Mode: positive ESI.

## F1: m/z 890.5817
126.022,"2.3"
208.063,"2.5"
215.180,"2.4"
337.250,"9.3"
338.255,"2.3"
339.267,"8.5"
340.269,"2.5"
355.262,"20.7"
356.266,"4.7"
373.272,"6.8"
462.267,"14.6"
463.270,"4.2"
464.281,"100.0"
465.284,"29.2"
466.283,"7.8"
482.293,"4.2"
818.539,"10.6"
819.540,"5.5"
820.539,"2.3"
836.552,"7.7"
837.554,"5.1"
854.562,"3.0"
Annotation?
C50H84NO10S+; most likely C50H83NO10S as [M+H]+. No structure assigned. Likely class: Steroids and steroid derivatives. RT 421 s.
Possible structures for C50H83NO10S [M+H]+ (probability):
  CC(CCC(=O)NCCS(=O)(=O)O)C1CCC2C3C(O)CC4CC(OC(=O)CCC(C)C5CCC6C7C(O)CC8CC(O)CCC8(C)C7CC(O)C56C)CCC4(C)C3CCC12C (0.11)
  CC(CCC(=O)NCCS(=O)(=O)O)C1CCC2C3CCC4CC(OC(=O)CCC(C)C5CCC6C7C(O)CC8CC(O)CCC8(C)C7CC(O)C56C)CCC4(C)C3CC(O)C12C (in silico) (0.04)
  other (0.85)

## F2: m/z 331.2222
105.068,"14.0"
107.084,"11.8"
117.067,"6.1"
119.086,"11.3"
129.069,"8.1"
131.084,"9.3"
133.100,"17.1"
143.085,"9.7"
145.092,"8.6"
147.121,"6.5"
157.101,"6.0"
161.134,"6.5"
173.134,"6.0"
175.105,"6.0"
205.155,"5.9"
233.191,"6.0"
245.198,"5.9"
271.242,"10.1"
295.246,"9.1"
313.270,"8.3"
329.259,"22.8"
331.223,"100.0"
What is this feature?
Composition C19H32NaO3+; not identified further. Likely class: Fatty Acyls. Another ion of the same compound would help confirm this. RT 426 s.

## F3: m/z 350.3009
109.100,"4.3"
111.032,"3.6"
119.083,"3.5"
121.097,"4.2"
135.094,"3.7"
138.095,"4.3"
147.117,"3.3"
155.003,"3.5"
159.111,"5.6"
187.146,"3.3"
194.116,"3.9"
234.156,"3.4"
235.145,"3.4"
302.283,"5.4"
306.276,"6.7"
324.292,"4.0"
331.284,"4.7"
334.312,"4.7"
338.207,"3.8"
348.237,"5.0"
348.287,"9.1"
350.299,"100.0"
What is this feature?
Ion formula probably C20H41NNaO2+. Another ion of the same compound would help confirm this. RT 442 s.

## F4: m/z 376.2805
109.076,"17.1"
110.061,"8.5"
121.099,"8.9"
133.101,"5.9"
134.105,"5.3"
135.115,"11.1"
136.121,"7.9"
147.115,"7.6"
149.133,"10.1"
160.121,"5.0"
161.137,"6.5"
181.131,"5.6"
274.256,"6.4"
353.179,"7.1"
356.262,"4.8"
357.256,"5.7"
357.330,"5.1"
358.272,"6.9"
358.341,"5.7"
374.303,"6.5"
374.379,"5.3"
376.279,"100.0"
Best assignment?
Precursor loses H2O to 358.272. Fragments: 358.272 C23H36NO2+, 149.133 C11H17+, 147.115 C11H15+, 135.115 C10H15+, 121.099 C9H13+, 110.061 C6H8NO+. Ion formula probably C23H38NO3+. RT 445 s.

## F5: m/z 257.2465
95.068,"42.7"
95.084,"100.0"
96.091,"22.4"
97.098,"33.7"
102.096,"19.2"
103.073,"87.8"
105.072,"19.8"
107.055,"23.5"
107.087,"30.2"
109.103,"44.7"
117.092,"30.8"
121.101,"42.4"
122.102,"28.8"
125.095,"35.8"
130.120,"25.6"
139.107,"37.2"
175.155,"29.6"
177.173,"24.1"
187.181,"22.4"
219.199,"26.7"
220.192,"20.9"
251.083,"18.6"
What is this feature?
Ion formula probably C16H33O2+. RT 452 s.

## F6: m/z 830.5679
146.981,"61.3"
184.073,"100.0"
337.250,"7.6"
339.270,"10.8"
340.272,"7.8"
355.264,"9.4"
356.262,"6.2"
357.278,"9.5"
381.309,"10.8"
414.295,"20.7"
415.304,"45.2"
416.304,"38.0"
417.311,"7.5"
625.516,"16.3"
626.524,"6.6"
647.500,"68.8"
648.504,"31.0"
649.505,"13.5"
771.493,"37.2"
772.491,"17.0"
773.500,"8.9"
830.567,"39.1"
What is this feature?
Precursor loses C3H9N to 771.493. Composition C46H82NNaO8P+; not identified further. Likely class: Glycerophospholipids. A better scan would help confirm this. RT 465 s.

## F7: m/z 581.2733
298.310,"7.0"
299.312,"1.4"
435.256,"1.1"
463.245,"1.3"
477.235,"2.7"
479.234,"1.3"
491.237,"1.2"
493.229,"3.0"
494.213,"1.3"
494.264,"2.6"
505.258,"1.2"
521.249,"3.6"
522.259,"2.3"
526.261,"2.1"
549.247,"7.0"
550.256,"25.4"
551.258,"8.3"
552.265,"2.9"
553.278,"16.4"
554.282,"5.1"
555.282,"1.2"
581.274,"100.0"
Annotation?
Precursor loses CO to 553.278, CH4O to 549.247, C2H4O2 to 521.249. C34H37N4O5+; most likely C34H36N4O5 as [M+H]+. No structure assigned. A better scan would help confirm this. RT 470 s.
Possible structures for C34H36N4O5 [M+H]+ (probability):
  C=CC1=C(C)c2cc3nc(c4c5[nH]c(cc6[nH]c(cc1n2)C(C)C6CC)c(C)c5C(=O)OC4=O)C(CCC(=O)OC)C3C (0.21)
  C=Cc1c2[nH]c(c1C)C=C1NC(=C3CC(=O)OC(=O)c4c3[nH]c(c4C)C=c3[nH]c(c(C)c3CC)=C2)C(CCC(=O)O)C1C (0.09)
  C=Cc1c2[nH]c(c1C)C=C1NC(=C3c4[nH]c(c(C)c4C(=O)C3C(=O)O)C=c3[nH]c(c(C)c3CC)=C2)C(CCC(=O)O)C1C (0.03)
  other (0.67)

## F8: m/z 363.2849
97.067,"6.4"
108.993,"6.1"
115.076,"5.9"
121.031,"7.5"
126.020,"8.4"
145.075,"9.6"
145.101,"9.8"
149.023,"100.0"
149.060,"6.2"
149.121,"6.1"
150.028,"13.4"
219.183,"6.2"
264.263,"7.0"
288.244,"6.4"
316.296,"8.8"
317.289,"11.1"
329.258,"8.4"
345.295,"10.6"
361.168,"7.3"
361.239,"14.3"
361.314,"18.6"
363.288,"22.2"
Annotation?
Composition C21H40NaO3+; not identified further. A better scan would help confirm this. RT 474 s.

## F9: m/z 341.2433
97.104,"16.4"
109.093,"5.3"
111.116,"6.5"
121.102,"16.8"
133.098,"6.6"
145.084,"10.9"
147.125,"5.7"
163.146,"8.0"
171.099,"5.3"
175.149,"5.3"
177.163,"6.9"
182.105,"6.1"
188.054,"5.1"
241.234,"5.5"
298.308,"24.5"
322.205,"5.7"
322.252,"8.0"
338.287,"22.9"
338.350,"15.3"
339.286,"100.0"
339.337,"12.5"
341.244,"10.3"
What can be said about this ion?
Composition C21H34NaO2+; not identified further. Another ion of the same compound would help confirm this. Much of the strong signal is not assigned to this ion. RT 477 s.

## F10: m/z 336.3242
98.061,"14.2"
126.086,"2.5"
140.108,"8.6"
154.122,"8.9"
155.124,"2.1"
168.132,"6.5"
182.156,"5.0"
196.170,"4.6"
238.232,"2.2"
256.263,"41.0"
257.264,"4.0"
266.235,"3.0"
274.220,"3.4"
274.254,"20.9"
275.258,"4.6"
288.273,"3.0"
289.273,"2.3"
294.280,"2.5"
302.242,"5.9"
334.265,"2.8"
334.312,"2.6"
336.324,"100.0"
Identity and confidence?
Formula candidates: C22H42NO+ (61% of fragment height). The first would be C22H41NO as [M+H]+. Under C22H42NO+: assigned ions: 274.254 C19H32N+, 256.263 C16H34NO+, 154.122 C9H16NO+, 98.061 C5H8NO+. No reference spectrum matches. RT 485 s.

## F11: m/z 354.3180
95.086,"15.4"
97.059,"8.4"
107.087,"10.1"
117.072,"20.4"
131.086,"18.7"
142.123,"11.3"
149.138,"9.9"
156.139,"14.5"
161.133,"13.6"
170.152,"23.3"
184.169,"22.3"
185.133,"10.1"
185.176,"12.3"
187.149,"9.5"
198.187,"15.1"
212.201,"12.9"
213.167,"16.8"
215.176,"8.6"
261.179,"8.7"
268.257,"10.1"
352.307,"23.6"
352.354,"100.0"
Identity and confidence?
Fragments with one fitting formula: 149.138 C5H17N4O+, 95.086 C7H11+. No formula scored well. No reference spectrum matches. RT 487 s.

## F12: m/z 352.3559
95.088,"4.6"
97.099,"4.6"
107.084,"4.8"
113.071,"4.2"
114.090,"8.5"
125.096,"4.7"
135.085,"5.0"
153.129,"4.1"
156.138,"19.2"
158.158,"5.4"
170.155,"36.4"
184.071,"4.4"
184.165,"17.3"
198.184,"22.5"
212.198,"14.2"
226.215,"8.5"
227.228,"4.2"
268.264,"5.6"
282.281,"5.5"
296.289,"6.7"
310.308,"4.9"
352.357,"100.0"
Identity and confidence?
Precursor loses C3H6 to 310.308. [M+H]+ of C23H45NO; probably amylamine-C18:1, CCCCCCCCC=CCCCCCCCC(=O)NCCCCC or a near isomer. Likely class: Fatty Acyls. RT 488 s.
Possible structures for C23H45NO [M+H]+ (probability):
  amylamine-C18:1, CCCCCCCCC=CCCCCCCCC(=O)NCCCCC (0.47)
  other (0.53)

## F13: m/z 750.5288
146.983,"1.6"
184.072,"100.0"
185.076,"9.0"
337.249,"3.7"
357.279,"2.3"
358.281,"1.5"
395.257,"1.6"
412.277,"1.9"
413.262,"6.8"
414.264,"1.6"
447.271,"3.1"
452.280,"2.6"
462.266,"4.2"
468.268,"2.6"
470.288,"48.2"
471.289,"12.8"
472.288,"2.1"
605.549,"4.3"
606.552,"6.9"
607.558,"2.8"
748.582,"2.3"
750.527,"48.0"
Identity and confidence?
Assigned ions: 470.288 C21H45NO8P+, 413.262 C19H42O7P+, 184.072 C5H15NO4P+. C39H77NO10P+; most likely C39H76NO10P as [M+H]+. No structure assigned. Likely class: Glycerophospholipids. RT 494 s.

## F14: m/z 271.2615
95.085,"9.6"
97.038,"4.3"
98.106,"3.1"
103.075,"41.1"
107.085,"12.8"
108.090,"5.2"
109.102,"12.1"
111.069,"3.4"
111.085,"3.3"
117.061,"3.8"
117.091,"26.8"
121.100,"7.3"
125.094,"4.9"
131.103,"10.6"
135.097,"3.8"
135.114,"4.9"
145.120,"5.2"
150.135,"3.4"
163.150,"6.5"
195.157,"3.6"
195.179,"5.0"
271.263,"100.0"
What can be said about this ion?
Peaks explained: 117.091 C6H13O2+, 109.102 C8H13+, 107.085 C8H11+, 103.075 C5H11O2+. C17H35O2+; most likely C17H34O2 as [M+H]+. No structure assigned. Likely class: Fatty Acyls. RT 500 s.
Possible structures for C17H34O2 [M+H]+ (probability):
  Methyl hexadecanoate, CCCCCCCCCCCCCCCC(=O)OC (0.30)
  methyl 9,13-dimethyltetradecanoate, COC(=O)CCCCCCCC(C)CCCC(C)C (0.04)
  other (0.66)

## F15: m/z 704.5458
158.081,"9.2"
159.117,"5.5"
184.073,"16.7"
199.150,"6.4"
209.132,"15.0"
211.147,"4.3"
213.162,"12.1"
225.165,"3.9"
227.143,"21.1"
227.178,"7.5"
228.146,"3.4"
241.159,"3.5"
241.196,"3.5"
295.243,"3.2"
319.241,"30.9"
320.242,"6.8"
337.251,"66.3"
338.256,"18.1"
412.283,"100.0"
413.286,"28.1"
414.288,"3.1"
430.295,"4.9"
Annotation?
Main product ions: 337.251 C24H33O+, 319.241 C24H31+, 227.143 C16H19O+. C42H74NO7+; most likely C42H73NO7 as [M+H]+. No structure assigned. Likely class: Steroids and steroid derivatives. RT 505 s.
Possible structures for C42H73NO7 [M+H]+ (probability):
  CCCCCCCCCCCCCCCC(=O)OC1CCC2(C)C(C1)CC(O)C1C2CC(O)C2(C)C(C(C)CCC(=O)NCC(=O)O)CCC12 (in silico) (0.12)
  CCCCCCCCCCCCCCCC(=O)OC1CC2CC(O)CCC2(C)C2CC(O)C3(C)C(C(C)CCC(=O)NCC(=O)O)CCC3C12 (in silico) (0.04)
  CCCCCCCCCCCCCCCC(=O)OC1CC2C(C(O)CC3CC(O)CCC32C)C2CCC(C(C)CCC(=O)NCC(=O)O)C12C (in silico) (0.03)
  other (0.81)

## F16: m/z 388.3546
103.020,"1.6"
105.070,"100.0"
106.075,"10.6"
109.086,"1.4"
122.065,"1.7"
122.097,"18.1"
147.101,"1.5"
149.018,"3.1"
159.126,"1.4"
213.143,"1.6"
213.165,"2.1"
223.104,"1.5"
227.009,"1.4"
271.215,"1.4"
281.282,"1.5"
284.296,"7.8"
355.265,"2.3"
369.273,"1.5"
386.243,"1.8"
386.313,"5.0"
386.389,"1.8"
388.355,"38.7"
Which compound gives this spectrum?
[M+Na]+ of C24H47NO; a weak lead is N-cyclohexyloctadecanamide, CCCCCCCCCCCCCCCCCC(=O)NC1CCCCC1 or something close to it. Another ion of the same compound would help confirm this. RT 505 s.

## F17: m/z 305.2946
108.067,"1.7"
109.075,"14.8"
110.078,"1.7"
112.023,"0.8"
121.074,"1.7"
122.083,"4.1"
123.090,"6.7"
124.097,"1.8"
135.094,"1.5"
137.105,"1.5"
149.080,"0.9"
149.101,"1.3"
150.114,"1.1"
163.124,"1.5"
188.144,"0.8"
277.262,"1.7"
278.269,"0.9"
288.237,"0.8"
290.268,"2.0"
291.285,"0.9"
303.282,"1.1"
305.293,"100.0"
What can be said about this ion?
Precursor loses C2H4 to 277.262. C20H37N2+; most likely C20H36N2 as [M+H]+. No structure assigned. RT 507 s.

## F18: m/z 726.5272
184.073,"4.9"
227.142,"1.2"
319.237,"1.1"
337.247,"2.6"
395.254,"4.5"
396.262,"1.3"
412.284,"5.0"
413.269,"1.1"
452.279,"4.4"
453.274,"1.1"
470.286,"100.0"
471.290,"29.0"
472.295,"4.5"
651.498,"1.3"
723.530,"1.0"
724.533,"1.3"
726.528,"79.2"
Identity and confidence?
C42H73NNaO7+; most likely C42H73NO7 as [M+Na]+. No structure assigned. Another ion of the same compound would help confirm this. RT 508 s.

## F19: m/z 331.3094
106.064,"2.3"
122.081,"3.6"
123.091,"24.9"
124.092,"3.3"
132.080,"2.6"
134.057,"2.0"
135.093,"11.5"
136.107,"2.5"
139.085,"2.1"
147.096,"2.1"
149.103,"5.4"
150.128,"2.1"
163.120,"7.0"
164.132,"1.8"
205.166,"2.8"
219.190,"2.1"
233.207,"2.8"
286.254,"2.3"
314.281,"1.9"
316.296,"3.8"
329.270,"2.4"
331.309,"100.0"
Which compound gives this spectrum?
Fragment formulas: 135.093 C8H11N2+, 132.080 C9H10N+, 123.091 C7H11N2+, 106.064 C7H8N+. Ion formula probably C22H39N2+. RT 511 s.

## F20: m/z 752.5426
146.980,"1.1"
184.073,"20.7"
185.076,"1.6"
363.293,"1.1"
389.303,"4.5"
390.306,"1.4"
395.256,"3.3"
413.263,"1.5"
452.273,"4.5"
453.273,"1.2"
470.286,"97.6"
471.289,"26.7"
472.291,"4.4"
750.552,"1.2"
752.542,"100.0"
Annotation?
Peaks explained: 452.273 C26H39NNaO4+, 184.073 C10H11NNaO+. C44H75NNaO7+; most likely C44H75NO7 as [M+Na]+. No structure assigned. RT 511 s.
Possible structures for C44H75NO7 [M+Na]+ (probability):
  CCCCCCCCC=CCCCCCCCC(=O)OC1CCC2(C)C(C1)CC(O)C1C2CC(O)C2(C)C(C(C)CCC(=O)NCC(=O)O)CCC12 (in silico) (0.14)
  CCCCCCCCC=CCCCCCCCC(=O)OC1CC2CC(O)CCC2(C)C2CC(O)C3(C)C(C(C)CCC(=O)NCC(=O)O)CCC3C12 (in silico) (0.05)
  other (0.81)

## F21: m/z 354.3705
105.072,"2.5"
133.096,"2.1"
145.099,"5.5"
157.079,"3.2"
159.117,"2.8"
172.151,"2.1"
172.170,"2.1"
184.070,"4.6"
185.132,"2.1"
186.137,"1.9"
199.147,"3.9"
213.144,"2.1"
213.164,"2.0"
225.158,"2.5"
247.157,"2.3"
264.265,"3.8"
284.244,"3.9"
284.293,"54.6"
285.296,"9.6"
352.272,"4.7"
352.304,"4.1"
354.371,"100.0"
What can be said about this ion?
[M+H]+ of C23H47NO; a weak lead is N-undecyldodecanamide, CCCCCCCCCCCNC(=O)CCCCCCCCCCC or something close to it. RT 512 s.

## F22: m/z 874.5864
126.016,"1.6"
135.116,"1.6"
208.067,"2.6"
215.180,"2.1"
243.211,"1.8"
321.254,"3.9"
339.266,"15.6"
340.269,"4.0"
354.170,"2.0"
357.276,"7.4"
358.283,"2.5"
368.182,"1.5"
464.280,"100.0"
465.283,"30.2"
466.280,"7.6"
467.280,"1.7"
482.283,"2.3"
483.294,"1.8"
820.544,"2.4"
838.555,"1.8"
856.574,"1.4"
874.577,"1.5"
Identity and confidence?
Main product ions: 357.276 C24H37O2+, 339.266 C24H35O+. [M+H]+ of C50H83NO9S; a weak lead is CC(CCC(=O)OC1CCC2(C)C(C1)CC(O)C1C2CCC2(C)C(C(C)CCC(=O)NCCS(=O)(=O)O)CCC12)C1CCC2C3C(O)CC4CC(O)CCC4(C)C3CCC12C or something close to it. RT 513 s.
Possible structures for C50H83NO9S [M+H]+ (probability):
  CC(CCC(=O)OC1CCC2(C)C(CCC3C2CC(O)C2(C)C(C(C)CCC(=O)NCCS(=O)(=O)O)CCC32)C1)C1CCC2C3C(O)CC4CC(O)CCC4(C)C3CCC12C (0.21)
  CC(CCC(=O)OC1CCC2(C)C(C1)CC(O)C1C2CCC2(C)C(C(C)CCC(=O)NCCS(=O)(=O)O)CCC12)C1CCC2C3C(O)CC4CC(O)CCC4(C)C3CCC12C (0.15)
  CC(CCC(=O)OC1CCC2(C)C(CCC3C2CC(O)C2(C)C(C(C)CCC(=O)NCCS(=O)(=O)O)CCC32)C1)C1CCC2C3CCC4CC(O)CCC4(C)C3CC(O)C12C (in silico) (0.04)
  CC(CCC(=O)OC1CC2CC(O)CCC2(C)C2CCC3(C)C(C(C)CCC(=O)NCCS(=O)(=O)O)CCC3C12)C1CCC2C3C(O)CC4CC(O)CCC4(C)C3CCC12C (0.03)
  other (0.57)

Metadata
Source given for the study: animalia
Instrument: maXis
Preparation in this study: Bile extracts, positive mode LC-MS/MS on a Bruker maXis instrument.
Material: bile
Method: positive mode LC-MS/MS, maXis
Project: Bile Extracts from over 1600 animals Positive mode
